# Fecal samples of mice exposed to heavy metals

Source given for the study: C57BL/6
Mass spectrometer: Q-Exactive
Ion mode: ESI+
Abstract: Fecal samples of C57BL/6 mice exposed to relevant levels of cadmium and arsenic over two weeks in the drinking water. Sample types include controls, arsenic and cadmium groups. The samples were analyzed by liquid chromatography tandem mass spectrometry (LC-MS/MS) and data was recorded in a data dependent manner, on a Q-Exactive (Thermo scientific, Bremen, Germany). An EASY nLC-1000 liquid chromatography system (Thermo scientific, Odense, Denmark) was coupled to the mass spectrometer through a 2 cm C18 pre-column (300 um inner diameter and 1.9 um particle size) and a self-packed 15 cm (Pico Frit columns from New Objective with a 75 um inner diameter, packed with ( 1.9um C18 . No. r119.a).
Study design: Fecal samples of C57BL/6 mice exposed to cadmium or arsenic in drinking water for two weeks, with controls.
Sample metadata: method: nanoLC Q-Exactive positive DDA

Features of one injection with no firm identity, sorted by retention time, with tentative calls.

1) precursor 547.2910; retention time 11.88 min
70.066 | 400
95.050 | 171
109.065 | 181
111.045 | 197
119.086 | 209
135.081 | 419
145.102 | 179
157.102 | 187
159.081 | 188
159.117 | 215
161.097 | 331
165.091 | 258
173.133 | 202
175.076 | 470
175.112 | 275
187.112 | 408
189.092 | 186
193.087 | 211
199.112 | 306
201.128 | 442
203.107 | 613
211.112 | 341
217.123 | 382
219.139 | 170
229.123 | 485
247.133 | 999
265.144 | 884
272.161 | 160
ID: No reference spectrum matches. Formula: undetermined. Fragments with one fitting formula: 173.133 C13H17+, 159.117 C12H15+, 157.102 C12H13+, 145.102 C11H13+, 135.081 C9H11O+, 119.086 C9H11+, 111.045 C6H7O2+, 109.065 C7H9O+, 95.050 C6H7O+, 70.066 C4H8N+. Commonly read as 70.066 (proline immonium), though other structures fit.

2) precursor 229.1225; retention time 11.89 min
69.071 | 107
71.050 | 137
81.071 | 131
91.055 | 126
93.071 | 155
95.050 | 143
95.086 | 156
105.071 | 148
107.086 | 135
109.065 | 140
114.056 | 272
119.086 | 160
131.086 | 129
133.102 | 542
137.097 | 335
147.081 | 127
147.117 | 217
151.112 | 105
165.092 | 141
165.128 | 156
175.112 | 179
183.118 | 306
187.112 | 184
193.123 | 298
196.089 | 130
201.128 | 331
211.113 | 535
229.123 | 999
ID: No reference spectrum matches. Formula: undetermined. Neutral losses: H2O to 211.113, CO to 201.128, C2H2O to 187.112, CH2O2 to 183.118. Fragments with one fitting formula: 165.128 C11H17O+, 151.112 C10H15O+, 147.117 C11H15+, 137.097 C9H13O+, 133.102 C10H13+, 131.086 C10H11+, 119.086 C9H11+, 109.065 C7H9O+, 107.086 C8H11+, 105.071 C8H9+, 95.086 C7H11+, 95.050 C6H7O+, 93.071 C7H9+, 91.055 C7H7+, 81.071 C6H9+, 71.050 C4H7O+, 69.071 C5H9+. Commonly read as 91.055 (benzyl or tropylium), though other structures fit.

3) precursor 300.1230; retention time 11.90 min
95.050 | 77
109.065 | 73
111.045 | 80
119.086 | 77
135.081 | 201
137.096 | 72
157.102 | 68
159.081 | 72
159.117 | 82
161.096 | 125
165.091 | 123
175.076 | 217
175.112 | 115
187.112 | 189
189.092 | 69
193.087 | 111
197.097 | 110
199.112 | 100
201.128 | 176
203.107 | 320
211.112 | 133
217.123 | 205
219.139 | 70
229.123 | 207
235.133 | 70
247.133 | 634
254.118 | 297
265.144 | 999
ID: Probably not a sample metabolite as such: calcium adduct ion, CaC11H22N3O4+.

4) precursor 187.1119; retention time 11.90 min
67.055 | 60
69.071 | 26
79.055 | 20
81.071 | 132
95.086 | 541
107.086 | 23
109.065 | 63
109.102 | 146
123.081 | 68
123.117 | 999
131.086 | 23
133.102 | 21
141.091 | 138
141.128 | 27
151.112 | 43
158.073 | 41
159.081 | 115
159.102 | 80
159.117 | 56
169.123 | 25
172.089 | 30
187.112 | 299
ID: Best ion formula, uncertain: C13H15O+.

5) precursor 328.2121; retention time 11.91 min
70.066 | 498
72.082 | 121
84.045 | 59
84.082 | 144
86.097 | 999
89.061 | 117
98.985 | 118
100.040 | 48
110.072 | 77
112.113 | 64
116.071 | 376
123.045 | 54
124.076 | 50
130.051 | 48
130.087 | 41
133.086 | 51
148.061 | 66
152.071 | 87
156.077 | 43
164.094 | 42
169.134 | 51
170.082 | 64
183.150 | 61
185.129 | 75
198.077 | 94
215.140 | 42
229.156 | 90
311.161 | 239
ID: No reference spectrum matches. Formula candidates: C17H30NO5+ (74% of fragment height). If C17H30NO5+: fragment formulas: 198.077 C9H12NO4+, 170.082 C8H12NO3+, 152.071 C8H10NO2+, 148.061 C5H10NO4+, 130.087 C6H12NO2+, 130.051 C5H8NO3+, 124.076 C7H10NO+, 123.045 C7H7O2+, 116.071 C5H10NO2+, 112.113 C7H14N+, 100.040 C4H6NO2+, 86.097 C5H12N+, 84.082 C5H10N+, 84.045 C4H6NO+, 72.082 C4H10N+, 70.066 C4H8N+.

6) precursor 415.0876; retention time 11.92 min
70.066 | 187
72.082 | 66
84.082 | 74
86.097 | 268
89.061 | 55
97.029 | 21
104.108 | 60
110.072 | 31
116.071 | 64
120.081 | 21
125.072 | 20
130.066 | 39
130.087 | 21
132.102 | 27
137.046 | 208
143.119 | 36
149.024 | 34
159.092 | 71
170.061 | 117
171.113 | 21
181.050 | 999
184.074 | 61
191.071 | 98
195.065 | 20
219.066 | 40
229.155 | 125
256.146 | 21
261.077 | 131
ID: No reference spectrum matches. Formula candidates: C11H20N4O11P+ (95% of fragment height). Fragments with one fitting formula: 159.092 C10H11N2+, 137.046 C5H5N4O+, 116.071 C5H10NO2+, 104.108 C5H14NO+, 89.061 C4H9O2+, 86.097 C5H12N+, 84.082 C5H10N+, 72.082 C4H10N+, 70.066 C4H8N+. Commonly read as 70.066 (proline immonium), though other structures fit.

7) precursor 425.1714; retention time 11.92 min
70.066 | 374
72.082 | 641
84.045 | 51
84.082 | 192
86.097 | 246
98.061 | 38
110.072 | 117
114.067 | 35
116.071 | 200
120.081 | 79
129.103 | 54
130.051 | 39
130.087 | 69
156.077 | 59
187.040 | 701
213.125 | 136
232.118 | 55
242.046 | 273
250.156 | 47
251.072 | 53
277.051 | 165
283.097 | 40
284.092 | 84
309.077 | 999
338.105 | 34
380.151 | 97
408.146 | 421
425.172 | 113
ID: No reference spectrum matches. Formula candidates: C23H25N2O6+ (90% of fragment height); C15H29N4O8S+ (100% of fragment height). If C23H25N2O6+: fragments: 408.146 C23H22NO6+, 380.151 C22H22NO5+, 309.077 C18H13O5+, 283.097 C17H15O4+, 277.051 C17H9O4+, 251.072 C16H11O3+, 242.046 C13H8NO4+, 232.118 C10H18NO5+, 213.125 C10H17N2O3+, 187.040 C11H7O3+, 130.087 C6H12NO2+, 129.103 C6H13N2O+, 120.081 C8H10N+, 116.071 C5H10NO2+, 86.097 C5H12N+, 84.082 C5H10N+, 84.045 C4H6NO+, 72.082 C4H10N+, 70.066 C4H8N+. Neutral losses: NH3 to 408.146.

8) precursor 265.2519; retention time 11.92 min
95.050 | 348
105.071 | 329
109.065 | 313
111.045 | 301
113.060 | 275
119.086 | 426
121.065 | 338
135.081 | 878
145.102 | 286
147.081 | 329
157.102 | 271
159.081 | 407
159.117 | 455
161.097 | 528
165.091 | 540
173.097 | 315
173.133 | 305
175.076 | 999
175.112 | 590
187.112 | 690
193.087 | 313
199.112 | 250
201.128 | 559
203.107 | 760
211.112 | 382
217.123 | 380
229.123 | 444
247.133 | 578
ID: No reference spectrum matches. Formula: undetermined. Fragments with one fitting formula: 109.065 C7H9O+, 95.050 C6H7O+.
